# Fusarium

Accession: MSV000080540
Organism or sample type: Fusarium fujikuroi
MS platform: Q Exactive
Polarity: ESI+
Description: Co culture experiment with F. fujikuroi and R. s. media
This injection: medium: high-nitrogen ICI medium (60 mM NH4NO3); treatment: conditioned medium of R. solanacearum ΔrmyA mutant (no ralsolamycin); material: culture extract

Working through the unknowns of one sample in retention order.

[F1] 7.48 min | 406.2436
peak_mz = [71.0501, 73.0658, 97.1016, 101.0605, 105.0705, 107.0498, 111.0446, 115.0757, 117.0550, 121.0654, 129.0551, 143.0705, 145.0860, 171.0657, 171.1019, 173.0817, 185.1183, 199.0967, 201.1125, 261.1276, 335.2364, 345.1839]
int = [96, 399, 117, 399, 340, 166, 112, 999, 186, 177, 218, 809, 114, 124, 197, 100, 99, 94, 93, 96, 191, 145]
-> Candidate ion formulas, none certain: C19H36NO8+ (score 0.58, explains 88%). Top candidate: [M+NH4]+ of C19H32O8. Under C19H36NO8+: main product ions: 115.0757 C6H11O2+, 73.0658 C4H9O+. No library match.

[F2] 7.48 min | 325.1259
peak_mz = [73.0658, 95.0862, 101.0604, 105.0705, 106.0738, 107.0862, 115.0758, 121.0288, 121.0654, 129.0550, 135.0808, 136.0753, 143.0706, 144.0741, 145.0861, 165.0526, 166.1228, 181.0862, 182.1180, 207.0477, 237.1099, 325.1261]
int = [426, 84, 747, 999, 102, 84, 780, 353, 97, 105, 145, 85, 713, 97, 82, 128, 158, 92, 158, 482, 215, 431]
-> Fragment formulas: 115.0758 C6H11O2+, 105.0705 C8H9+. C14H22NaO7+; most likely C14H22O7 as [M+Na]+. No structure assigned. Estimated probability 0.88.

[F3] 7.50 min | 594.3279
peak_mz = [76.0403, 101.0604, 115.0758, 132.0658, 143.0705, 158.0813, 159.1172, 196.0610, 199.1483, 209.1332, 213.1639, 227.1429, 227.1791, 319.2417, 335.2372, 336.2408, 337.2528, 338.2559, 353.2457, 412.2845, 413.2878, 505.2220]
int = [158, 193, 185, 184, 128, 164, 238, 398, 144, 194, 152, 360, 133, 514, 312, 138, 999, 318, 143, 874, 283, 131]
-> Fragments with one fitting formula: 159.1172 C12H15+, 132.0658 C5H10NO3+, 101.0604 C5H9O2+, 76.0403 C2H6NO2+. Candidate ion formulas, none certain: C31H48NO10+ (score 0.25, explains 96%). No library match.

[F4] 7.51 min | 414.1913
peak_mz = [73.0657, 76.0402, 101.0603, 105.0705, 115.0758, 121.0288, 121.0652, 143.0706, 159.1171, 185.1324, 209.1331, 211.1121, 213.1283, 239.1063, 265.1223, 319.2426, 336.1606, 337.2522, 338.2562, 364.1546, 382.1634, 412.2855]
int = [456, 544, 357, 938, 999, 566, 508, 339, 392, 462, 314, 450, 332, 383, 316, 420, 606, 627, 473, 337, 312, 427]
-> Neutral losses: C8H13NO5 to 211.1121. Main product ions: 336.1606 C21H22NO3+, 115.0758 C6H11O2+, 105.0705 C8H9+. Best ion formula, uncertain: C23H28NO6+. Estimated probability 0.57.

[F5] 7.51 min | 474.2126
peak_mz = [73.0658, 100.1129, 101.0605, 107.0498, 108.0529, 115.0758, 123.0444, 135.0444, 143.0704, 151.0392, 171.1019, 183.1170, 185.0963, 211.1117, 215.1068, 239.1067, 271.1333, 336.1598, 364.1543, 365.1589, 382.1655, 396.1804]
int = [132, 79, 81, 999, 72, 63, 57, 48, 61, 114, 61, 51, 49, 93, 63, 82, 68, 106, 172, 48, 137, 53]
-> Main product ions: 382.1655 C22H24NO5+, 364.1543 C22H22NO4+, 107.0498 C7H7O+. C25H32NO8+; most likely C25H31NO8 as [M+H]+. No structure assigned. Estimated probability 0.85.

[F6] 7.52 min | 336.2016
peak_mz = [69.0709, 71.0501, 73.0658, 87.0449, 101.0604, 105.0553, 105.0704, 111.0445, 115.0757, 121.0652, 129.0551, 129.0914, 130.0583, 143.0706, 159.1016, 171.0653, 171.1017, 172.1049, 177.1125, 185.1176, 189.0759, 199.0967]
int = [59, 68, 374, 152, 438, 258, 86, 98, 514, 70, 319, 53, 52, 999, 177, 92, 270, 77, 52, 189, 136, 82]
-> Peaks explained: 171.1017 C9H15O3+, 129.0551 C6H9O3+, 115.0757 C6H11O2+, 105.0553 C4H9O3+, 101.0604 C5H9O2+, 73.0658 C4H9O+. Best ion formula, uncertain: C15H30NO7+. Estimated probability 0.54.

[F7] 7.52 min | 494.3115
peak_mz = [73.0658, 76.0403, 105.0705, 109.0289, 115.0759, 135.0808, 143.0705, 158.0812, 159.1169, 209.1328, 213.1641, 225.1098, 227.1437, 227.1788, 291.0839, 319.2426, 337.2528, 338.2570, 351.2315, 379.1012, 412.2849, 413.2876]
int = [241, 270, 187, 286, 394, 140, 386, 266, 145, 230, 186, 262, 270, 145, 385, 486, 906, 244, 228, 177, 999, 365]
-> Fragments: 412.2849 C26H38NO3+, 337.2528 C24H33O+, 319.2426 C24H31+, 115.0759 C6H11O2+. C27H44NO7+; most likely C27H43NO7 as [M+H]+. No structure assigned. Estimated probability 0.79.
Structure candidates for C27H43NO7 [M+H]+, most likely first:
- CC(CCC(=O)NCC(=O)O)C1CCC2C3C(O)CC4CC(OC=O)CCC4(C)C3CC(O)C12C (in silico) (7%)
- CC(CCC(=O)NCC(=O)O)C1CCC2C3C(OC=O)CC4CC(O)CCC4(C)C3CC(O)C12C (in silico) (3%)
- none of these (90%)

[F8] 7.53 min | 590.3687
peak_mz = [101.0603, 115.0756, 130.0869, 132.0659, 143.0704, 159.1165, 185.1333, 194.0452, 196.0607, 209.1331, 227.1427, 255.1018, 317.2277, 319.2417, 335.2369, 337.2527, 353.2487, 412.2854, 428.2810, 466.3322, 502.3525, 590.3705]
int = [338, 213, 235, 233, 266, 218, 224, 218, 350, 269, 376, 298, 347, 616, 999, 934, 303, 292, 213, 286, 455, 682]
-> Fragment formulas: 337.2527 C24H33O+, 335.2369 C24H31O+, 319.2417 C24H31+, 317.2277 C24H29+, 227.1427 C16H19O+, 196.0607 C9H10NO4+. C33H52NO8+; most likely C33H51NO8 as [M+H]+. No structure assigned. Class: Steroids and steroid derivatives. Estimated probability 0.82.

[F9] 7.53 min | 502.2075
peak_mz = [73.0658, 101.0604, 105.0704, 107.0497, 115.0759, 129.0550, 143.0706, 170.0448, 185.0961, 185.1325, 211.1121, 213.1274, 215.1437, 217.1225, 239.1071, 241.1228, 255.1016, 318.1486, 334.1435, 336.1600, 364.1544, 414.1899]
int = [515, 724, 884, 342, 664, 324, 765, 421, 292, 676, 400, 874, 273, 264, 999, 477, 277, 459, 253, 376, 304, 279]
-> Fragments with one fitting formula: 105.0704 C8H9+, 101.0604 C5H9O2+, 73.0658 C4H9O+. Candidate ion formulas, none certain: C26H32NO9+ (score 0.42, explains 100%). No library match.

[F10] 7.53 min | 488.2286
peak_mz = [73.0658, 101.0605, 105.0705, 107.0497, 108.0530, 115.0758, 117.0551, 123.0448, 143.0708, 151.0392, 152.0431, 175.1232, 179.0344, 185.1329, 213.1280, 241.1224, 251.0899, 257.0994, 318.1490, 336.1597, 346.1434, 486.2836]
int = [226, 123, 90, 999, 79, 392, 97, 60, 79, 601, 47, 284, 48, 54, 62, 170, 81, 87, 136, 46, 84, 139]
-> Fragments with one fitting formula: 117.0551 C5H9O3+, 105.0705 C8H9+, 101.0605 C5H9O2+, 73.0658 C4H9O+. No formula scored well. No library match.

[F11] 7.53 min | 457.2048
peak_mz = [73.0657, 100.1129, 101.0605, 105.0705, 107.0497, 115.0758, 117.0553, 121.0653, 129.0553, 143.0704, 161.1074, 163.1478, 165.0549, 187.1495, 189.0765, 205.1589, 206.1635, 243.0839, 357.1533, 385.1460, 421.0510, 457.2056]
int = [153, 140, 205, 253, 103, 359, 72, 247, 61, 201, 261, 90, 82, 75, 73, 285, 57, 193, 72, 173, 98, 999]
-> Fragments with one fitting formula: 161.1074 C10H13N2+, 117.0553 C5H9O3+, 105.0705 C8H9+, 101.0605 C5H9O2+, 100.1129 C6H14N+, 73.0657 C4H9O+. No formula scored well. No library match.

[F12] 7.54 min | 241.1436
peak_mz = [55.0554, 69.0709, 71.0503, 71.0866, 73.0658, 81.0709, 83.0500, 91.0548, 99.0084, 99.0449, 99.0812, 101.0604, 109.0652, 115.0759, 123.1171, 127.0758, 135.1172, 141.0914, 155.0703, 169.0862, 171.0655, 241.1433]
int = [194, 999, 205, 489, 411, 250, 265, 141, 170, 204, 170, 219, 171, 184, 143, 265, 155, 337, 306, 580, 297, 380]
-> Best ion formula, uncertain: C13H21O4+. This spectrum alone may not be enough to confirm it. Estimated probability 0.71.

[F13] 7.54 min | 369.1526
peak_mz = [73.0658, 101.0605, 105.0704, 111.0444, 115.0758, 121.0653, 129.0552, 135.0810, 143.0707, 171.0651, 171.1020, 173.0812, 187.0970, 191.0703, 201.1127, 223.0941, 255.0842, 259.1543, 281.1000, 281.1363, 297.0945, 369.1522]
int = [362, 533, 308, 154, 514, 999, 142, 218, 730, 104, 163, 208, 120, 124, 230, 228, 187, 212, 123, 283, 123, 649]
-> Fragments with one fitting formula: 105.0704 C8H9+, 101.0605 C5H9O2+, 73.0658 C4H9O+. Candidate ion formulas, none certain: C16H26NaO8+ (score 0.13, explains 100%). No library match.

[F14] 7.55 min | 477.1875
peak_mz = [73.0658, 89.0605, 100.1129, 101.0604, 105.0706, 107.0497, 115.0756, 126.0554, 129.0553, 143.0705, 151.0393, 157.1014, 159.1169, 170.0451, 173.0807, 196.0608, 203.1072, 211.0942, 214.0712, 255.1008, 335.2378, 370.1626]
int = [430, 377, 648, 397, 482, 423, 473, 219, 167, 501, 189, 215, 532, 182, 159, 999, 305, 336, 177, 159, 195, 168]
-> Fragments with one fitting formula: 159.1169 C12H15+, 157.1014 C12H13+, 105.0706 C8H9+, 101.0604 C5H9O2+, 100.1129 C6H14N+, 89.0605 C4H9O2+, 73.0658 C4H9O+. Often a marker: 89.0605 (polyethylene glycol unit); isomers are possible. Candidate ion formulas, none certain: C23H29N2O9+ (score 0.08, explains 96%). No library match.

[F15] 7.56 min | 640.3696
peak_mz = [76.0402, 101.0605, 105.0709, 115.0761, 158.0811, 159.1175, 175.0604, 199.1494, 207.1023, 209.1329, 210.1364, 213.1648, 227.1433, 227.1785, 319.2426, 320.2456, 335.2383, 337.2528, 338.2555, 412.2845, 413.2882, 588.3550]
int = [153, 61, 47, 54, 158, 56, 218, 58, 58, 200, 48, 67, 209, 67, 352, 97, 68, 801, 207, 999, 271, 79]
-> Fragments: 412.2845 C26H38NO3+, 337.2528 C24H33O+, 319.2426 C24H31+. C33H54NO11+; most likely C33H53NO11 as [M+H]+. No structure assigned. Estimated probability 0.78.

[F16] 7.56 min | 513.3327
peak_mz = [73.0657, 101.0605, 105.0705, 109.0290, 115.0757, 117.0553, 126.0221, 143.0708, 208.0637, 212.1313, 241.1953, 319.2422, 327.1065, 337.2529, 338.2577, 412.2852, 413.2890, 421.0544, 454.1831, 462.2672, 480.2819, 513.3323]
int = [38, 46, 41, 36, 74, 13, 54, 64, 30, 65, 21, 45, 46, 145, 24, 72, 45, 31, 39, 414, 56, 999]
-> Fragments with one fitting formula: 105.0705 C8H9+, 101.0605 C5H9O2+, 73.0657 C4H9O+. No formula scored well. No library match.

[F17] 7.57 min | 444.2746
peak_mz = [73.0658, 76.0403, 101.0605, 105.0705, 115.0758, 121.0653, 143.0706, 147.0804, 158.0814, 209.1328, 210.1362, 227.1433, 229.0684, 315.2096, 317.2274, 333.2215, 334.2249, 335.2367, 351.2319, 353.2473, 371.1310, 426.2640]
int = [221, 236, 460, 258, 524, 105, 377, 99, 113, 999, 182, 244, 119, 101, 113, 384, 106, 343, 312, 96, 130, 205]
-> Neutral losses: H2O to 426.2640. Peaks explained: 333.2215 C24H29O+, 209.1328 C16H17+, 115.0758 C6H11O2+, 101.0605 C5H9O2+. Best ion formula, uncertain: C26H38NO5+. Estimated probability 0.77.

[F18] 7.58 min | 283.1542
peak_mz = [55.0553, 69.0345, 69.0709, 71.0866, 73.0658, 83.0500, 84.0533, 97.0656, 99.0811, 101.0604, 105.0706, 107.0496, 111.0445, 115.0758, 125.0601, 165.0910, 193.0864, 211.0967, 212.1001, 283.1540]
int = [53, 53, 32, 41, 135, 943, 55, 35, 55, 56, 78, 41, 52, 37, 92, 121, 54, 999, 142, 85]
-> C15H23O5+; most likely C15H22O5 as [M+H]+. No structure assigned. Estimated probability 0.87.

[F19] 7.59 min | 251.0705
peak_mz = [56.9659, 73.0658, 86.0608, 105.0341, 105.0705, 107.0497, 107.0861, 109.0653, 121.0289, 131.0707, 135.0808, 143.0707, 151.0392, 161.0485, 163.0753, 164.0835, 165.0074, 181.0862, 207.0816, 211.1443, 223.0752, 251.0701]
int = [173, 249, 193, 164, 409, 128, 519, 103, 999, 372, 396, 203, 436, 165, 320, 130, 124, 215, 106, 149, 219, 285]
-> Neutral losses: CO2 to 207.0816. Fragment formulas: 223.0752 C15H11O2+, 151.0392 C8H7O3+, 121.0289 C7H5O2+. Best ion formula, uncertain: C16H11O3+.

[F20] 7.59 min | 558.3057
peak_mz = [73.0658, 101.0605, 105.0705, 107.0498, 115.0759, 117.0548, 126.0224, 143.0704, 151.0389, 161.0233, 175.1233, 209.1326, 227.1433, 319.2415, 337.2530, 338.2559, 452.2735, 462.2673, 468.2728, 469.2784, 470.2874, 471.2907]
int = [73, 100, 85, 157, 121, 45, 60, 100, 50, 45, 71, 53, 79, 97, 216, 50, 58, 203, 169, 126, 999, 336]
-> C28H48NO8S+; most likely C28H47NO8S as [M+H]+. No structure assigned. A better scan would help confirm this. Estimated probability 0.73.

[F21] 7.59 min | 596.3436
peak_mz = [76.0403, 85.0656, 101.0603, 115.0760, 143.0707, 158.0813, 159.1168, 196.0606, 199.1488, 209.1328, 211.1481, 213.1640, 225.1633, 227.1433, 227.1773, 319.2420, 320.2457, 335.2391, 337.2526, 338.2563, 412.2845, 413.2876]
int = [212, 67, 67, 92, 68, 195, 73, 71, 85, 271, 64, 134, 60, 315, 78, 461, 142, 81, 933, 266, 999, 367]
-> Fragments with one fitting formula: 159.1168 C12H15+, 85.0656 C5H9O+, 76.0403 C2H6NO2+. Candidate ion formulas, none certain: C31H50NO10+ (score 0.44, explains 94%). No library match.

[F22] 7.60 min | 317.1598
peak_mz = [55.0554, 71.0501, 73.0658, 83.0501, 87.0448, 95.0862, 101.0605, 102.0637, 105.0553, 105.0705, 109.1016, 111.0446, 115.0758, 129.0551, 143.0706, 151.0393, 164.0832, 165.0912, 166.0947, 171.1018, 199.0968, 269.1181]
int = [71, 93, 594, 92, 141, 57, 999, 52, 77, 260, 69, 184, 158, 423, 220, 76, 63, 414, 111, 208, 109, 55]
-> Neutral losses: C6H10O4 to 171.1018. Candidate ion formulas, none certain: C15H25O7+ (score 0.82, explains 96%). Top candidate: [M+H]+ of C15H24O7. Under C15H25O7+: fragments: 165.0912 C10H13O2+, 129.0551 C6H9O3+, 101.0605 C5H9O2+, 73.0658 C4H9O+. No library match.
